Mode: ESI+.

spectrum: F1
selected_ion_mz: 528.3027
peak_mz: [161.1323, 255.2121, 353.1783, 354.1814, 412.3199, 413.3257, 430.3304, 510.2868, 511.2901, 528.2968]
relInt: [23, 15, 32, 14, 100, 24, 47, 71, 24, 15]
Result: Ion C27H46NO7S+, likely [M+H]+ of C27H45NO7S; structure open. Class: Steroids and steroid derivatives. A better scan would help confirm this. RT = 4.2 min.
Assigned peaks: m/z 528.2968 C27H46NO7S+ precursor; m/z 510.2868 C27H44NO6S+ loss of H2O; m/z 430.3304 C27H44NO3+ loss of H2O4S; m/z 353.1783 C19H29O4S+; m/z 255.2121 C19H27+; m/z 161.1323 C12H17+

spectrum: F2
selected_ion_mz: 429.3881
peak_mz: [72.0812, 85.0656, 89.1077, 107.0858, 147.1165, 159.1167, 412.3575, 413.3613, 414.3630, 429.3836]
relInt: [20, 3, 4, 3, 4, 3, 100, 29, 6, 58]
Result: Tentative composition C28H49N2O+. RT = 5.1 min.
Assigned peaks: m/z 429.3836 C28H49N2O+ precursor; m/z 412.3575 C28H46NO+ loss of NH3; m/z 89.1077 C4H13N2+; m/z 72.0812 C4H10N+
Possible structures for C28H48N2O [M+H]+ (probability): CC(CCC(=O)NCCCCN)C1CCC2C3CCC4CC=CCC4(C)C3CCC12C (in silico) (13%); something else (87%)

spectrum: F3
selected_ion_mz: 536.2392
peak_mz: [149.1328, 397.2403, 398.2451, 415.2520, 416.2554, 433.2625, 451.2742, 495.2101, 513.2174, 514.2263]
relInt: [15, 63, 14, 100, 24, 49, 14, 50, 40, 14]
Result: Fragments with one fitting formula: 149.1328 C11H17+. RT = 6.0 min

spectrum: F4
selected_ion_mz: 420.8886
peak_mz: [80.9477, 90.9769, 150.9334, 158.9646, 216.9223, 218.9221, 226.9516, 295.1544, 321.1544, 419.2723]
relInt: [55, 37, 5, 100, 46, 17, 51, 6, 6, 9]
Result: Likely inorganic or metal-containing ion. RT = 13.1 min

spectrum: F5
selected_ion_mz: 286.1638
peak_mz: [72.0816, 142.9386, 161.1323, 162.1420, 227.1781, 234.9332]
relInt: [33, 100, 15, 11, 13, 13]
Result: Fragments with one fitting formula: 161.1323 C12H17+, 72.0816 C4H10N+. RT = 5.1 min

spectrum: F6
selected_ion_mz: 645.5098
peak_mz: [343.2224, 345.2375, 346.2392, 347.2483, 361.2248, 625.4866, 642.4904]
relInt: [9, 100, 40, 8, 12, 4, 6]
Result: Formula candidates: C35H69N2O8+ (score 0.44, explains 86%). RT = 7.6 min

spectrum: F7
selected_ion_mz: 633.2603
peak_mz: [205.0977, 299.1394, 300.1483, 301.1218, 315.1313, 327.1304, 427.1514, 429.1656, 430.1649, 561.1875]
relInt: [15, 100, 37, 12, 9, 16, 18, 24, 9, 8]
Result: Tentative composition C33H37N4O9+. RT = 5.5 min.
Assigned peaks: m/z 561.1875 C30H29N2O9+ loss of C3H8N2; m/z 430.1649 C26H24NO5+; m/z 429.1656 C22H25N2O7+; m/z 327.1304 C13H19N4O6+; m/z 315.1313 C12H19N4O6+; m/z 301.1218 C21H17O2+; m/z 300.1483 C20H18N3+; m/z 299.1394 C17H19N2O3+; m/z 205.0977 C11H13N2O2+

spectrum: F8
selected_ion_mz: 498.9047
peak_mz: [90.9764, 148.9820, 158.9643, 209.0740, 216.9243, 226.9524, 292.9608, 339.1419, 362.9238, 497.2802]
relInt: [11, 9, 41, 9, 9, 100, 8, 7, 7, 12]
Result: Likely inorganic or metal-containing ion. RT = 11.9 min

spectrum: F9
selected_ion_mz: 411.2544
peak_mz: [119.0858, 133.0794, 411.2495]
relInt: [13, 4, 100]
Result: [M+Na]+ of C24H36O4; best candidate, uncertain: 3,12-Diketocholanic acid, CC(CCC(=O)O)C1CCC2C3CCC4CC(=O)CCC4(C)C3CC(=O)C12C. Class: Steroids and steroid derivatives. Another ion of the same compound would help confirm this. RT = 6.1 min.
Assigned peaks: m/z 411.2495 C24H36NaO4+ precursor; m/z 119.0858 C9H11+

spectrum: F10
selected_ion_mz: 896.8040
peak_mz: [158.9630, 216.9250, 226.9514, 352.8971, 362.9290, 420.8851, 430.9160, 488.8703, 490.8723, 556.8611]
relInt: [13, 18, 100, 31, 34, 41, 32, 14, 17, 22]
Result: Likely salt cluster ion: C12H12O24ClNa14+. RT = 13.1 min

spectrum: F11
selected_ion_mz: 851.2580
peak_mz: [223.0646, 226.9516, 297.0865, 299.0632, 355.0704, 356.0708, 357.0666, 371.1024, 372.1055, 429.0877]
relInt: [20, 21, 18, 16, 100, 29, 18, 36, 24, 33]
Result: Likely siloxane background ion. RT = 11.4 min

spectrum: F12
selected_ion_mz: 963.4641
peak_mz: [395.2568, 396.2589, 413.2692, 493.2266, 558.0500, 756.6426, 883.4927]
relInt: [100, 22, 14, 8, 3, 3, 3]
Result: Ion C48H76NaO14S2+, likely [2M+Na]+ of C24H38O7S; structure open. Class: Steroids and steroid derivatives. Another ion of the same compound would help confirm this. RT = 5.2 min

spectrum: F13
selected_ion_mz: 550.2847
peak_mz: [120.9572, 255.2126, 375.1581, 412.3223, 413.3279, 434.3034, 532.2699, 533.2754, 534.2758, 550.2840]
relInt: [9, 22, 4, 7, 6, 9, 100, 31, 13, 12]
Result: Ion C27H45NNaO7S+, likely [M+Na]+ of C27H45NO7S; structure open. Class: Steroids and steroid derivatives. Another ion of the same compound would help confirm this. RT = 4.1 min.
Assigned peaks: m/z 550.2840 C27H45NNaO7S+ precursor; m/z 532.2699 C27H43NNaO6S+ loss of H2O; m/z 413.3279 C24H45O5+; m/z 412.3223 C25H43NNaO2+; m/z 375.1581 C19H28NaO4S+

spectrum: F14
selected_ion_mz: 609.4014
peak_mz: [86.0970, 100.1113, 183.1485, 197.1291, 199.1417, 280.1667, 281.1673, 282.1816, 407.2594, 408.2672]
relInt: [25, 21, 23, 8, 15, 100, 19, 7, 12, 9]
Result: Fragments with one fitting formula: 100.1113 C6H14N+, 86.0970 C5H12N+. Possible markers: 86.0970 (leucine or isoleucine immonium). RT = 4.4 min

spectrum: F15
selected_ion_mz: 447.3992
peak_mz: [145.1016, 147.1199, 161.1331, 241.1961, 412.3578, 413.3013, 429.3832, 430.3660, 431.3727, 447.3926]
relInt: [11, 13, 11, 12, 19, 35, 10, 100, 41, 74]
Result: Ion C28H51N2O2+, likely [M+H]+ of C28H50N2O2; structure open. Class: Steroids and steroid derivatives. RT = 5.5 min.
Assigned peaks: m/z 447.3926 C28H51N2O2+ precursor; m/z 430.3660 C28H48NO2+ loss of NH3; m/z 429.3832 C28H49N2O+ loss of H2O; m/z 412.3578 C28H46NO+ loss of H2O + NH3; m/z 241.1961 C18H25+; m/z 161.1331 C12H17+; m/z 145.1016 C11H13+

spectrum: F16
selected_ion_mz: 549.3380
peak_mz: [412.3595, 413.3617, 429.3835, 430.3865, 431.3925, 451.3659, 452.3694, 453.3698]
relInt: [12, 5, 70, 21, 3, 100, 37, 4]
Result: Ion C28H50N2NaO5S+, likely [M+Na]+ of C28H50N2O5S; structure open. Class: Steroids and steroid derivatives. Another ion of the same compound would help confirm this. RT = 5.1 min.
Assigned peaks: m/z 451.3659 C28H48N2NaO+ loss of H2O4S; m/z 429.3835 C26H50N2NaO+; m/z 412.3595 C25H50NOS+

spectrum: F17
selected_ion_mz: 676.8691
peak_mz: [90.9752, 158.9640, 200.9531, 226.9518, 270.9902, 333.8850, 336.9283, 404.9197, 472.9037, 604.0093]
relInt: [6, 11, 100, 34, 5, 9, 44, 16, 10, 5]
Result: Likely inorganic or metal-containing ion. RT = 13.2 min

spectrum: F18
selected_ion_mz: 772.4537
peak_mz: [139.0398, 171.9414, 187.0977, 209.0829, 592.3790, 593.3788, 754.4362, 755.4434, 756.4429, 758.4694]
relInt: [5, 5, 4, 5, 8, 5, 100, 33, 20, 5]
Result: Ion C39H66NO14+, likely [M+H]+ of C39H65NO14; structure open. RT = 3.6 min.
Assigned peaks: m/z 755.4434 C39H65NO13+•; m/z 754.4362 C39H64NO13+ loss of H2O; m/z 187.0977 C9H15O4+; m/z 139.0398 C7H7O3+

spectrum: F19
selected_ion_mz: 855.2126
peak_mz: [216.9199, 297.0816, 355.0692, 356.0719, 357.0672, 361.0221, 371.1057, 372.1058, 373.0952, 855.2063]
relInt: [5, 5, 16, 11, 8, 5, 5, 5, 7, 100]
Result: Likely siloxane background ion. RT = 11.4 min

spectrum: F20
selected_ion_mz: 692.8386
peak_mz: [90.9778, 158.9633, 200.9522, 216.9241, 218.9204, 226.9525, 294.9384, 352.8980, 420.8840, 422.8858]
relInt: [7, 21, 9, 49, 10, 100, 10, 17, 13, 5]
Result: Likely inorganic or metal-containing ion. RT = 13.1 min

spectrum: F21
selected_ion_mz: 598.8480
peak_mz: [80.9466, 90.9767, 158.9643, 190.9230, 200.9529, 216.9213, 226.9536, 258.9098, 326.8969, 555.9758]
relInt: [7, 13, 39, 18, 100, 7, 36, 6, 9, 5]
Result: Likely inorganic or metal-containing ion. RT = 13.1 min

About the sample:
Species: Homo sapiens
Mass spectrometer: maXis
Preparation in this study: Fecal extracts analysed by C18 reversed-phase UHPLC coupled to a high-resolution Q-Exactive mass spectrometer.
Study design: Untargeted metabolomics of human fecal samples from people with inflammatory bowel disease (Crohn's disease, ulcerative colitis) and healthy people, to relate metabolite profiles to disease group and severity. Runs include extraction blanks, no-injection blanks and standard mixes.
Material: feces
Clinical group: Crohn's disease
Study: IBD Severity Part 2 Human Samples
Accession: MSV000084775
